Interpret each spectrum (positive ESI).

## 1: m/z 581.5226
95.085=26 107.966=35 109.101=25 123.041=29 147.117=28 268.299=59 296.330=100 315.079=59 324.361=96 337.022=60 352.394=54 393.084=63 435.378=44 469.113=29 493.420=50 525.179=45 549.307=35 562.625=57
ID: Ion formula probably C35H69N2O4+. tR 36.2 min.

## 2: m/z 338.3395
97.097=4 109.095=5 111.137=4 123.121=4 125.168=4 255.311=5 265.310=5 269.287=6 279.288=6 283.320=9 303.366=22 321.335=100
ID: Composition C22H44NO+; not identified further. A better scan would help confirm this. Some main peaks are unassigned, so the spectrum may be mixed. tR 36.1 min.

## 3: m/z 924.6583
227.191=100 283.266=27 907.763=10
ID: Ion formula probably C48H94NO15+. Some main peaks are unassigned, so the spectrum may be mixed. tR 36.3 min.

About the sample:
Source: Homo sapiens
Acquired on: LTQ Orbitrap Velos
Preparation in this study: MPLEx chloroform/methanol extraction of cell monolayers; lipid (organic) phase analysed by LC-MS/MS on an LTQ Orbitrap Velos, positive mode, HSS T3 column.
Material: primary human airway epithelial cells
Method: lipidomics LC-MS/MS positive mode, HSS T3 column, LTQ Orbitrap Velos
Treatment: mock infection
Time: 36 h
Data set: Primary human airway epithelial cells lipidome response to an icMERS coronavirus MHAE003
